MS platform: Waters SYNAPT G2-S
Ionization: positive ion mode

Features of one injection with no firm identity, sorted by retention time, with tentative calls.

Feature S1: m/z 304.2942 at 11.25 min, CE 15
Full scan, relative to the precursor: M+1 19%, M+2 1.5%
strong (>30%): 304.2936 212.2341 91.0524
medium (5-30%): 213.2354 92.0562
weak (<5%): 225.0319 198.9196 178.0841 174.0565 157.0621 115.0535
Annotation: Candidate ion formulas, none certain: C16H38N3O2+ 0.28.

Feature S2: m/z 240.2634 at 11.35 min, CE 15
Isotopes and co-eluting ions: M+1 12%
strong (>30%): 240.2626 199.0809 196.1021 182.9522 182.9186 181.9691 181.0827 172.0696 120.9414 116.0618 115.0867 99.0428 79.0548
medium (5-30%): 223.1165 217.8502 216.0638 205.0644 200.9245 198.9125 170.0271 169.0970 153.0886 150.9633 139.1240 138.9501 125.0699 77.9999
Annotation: No annotation.

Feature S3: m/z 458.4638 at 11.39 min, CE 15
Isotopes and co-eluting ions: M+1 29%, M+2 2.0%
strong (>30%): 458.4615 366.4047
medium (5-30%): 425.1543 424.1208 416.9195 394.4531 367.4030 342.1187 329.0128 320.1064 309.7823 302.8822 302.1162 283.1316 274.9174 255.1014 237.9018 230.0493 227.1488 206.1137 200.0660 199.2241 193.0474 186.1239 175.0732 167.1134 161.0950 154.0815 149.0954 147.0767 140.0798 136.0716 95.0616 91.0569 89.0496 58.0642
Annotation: Neutral losses: C3H9NO2 to 367.4030. Low-mass fragments fit 95.0616 C5H7N2+, 58.0642 C3H8N+.

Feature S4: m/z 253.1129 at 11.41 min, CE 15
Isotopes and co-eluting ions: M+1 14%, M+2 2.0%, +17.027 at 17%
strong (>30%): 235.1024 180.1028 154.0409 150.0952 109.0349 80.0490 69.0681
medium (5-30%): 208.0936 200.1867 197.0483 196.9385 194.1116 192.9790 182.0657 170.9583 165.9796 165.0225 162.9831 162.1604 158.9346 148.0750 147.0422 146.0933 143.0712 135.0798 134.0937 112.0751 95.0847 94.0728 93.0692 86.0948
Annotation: Neutral losses: H2O to 235.1024, C4H8 to 197.0483. Low-mass fragments fit 86.0948 C5H12N+, 69.0681 C5H9+.

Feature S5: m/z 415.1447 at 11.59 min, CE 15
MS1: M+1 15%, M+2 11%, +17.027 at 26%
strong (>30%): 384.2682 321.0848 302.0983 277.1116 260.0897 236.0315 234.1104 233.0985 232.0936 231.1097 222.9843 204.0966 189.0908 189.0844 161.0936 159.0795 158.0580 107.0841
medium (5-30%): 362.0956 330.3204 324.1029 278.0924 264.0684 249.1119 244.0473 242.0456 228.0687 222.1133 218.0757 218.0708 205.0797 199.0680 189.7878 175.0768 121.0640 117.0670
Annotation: Candidate ion formulas, none certain: C16H23N4O9+ 0.35.

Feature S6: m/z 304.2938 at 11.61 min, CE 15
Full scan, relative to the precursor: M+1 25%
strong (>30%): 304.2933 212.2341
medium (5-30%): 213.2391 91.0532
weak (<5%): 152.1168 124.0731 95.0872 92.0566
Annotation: Candidate ion formulas, none certain: C16H38N3O2+ 0.20.

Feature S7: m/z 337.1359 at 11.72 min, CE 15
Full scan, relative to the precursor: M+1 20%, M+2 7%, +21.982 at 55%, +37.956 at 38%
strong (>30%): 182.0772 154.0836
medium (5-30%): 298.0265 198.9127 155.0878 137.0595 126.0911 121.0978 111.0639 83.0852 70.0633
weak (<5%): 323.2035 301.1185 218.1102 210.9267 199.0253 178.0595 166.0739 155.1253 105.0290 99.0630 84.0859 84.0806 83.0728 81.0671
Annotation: Low-mass fragments fit 83.0852 C6H11+, 70.0633 C4H8N+.

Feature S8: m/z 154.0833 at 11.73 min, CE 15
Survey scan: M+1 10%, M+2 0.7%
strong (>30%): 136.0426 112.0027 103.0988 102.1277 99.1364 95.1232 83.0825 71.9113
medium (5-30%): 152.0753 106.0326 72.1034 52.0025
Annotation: Low-mass fragments fit 103.0988 C3H11N4+.

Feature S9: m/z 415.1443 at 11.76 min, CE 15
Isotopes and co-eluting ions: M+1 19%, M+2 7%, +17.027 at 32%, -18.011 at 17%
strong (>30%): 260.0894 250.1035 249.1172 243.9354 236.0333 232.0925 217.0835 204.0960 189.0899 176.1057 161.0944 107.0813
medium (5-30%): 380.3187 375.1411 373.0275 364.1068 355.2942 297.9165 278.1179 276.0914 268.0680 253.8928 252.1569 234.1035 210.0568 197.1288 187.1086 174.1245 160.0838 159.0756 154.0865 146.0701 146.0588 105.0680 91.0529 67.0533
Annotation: Candidate ion formulas, none certain: C16H23N4O9+ 0.32.

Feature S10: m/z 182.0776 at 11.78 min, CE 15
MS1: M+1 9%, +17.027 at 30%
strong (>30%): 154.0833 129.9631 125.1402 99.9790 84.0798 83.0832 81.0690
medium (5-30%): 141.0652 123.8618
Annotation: Neutral losses: CO to 154.0833. Low-mass fragments fit 84.0798 C5H10N+.

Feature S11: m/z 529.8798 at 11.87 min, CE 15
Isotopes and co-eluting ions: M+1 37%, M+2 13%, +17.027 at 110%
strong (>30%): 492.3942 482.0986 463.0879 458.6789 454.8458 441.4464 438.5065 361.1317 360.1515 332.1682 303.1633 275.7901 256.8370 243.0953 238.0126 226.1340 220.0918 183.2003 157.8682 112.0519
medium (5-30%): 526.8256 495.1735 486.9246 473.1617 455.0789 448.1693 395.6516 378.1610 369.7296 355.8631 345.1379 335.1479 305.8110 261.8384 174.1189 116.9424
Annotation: Neutral losses: C2H5NO2 to 454.8458.

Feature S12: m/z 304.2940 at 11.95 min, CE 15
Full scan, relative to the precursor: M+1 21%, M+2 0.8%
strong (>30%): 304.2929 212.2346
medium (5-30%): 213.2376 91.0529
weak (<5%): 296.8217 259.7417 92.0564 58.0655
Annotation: Low-mass fragments fit 58.0655 C3H8N+. Candidate ion formulas, none certain: C16H38N3O2+ 0.12.

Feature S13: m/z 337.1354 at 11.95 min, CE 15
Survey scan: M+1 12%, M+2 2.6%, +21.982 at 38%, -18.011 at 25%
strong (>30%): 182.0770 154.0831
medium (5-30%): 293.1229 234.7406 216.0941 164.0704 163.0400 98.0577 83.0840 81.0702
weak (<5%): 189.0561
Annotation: Low-mass fragments fit 83.0840 C6H11+, 81.0702 C6H9+.

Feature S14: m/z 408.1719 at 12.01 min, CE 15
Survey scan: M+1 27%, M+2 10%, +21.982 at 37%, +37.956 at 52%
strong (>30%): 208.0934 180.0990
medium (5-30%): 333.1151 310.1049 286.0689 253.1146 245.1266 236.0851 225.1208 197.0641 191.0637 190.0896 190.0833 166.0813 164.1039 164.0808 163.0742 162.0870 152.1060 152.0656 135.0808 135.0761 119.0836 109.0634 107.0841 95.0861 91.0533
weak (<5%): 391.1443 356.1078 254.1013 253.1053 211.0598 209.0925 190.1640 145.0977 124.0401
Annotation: Low-mass fragments fit 95.0861 C7H11+. Candidate ion formulas, none certain: C19H26N3O7+ 0.10.

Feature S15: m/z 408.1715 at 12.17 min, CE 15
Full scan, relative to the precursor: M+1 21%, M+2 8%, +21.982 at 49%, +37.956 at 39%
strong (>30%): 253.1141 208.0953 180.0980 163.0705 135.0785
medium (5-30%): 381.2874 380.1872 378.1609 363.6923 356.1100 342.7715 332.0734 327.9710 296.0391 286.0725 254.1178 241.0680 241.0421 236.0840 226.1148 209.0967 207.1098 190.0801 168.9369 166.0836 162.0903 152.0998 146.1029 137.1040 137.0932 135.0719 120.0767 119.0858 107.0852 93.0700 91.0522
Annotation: Neutral losses: CH2O to 378.1609. Low-mass fragments fit 93.0700 C7H9+.

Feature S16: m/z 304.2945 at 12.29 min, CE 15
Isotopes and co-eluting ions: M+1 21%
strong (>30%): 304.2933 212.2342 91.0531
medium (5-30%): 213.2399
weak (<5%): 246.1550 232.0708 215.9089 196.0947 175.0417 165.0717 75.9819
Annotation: Candidate ion formulas, none certain: C16H38N3O2+ 0.09.
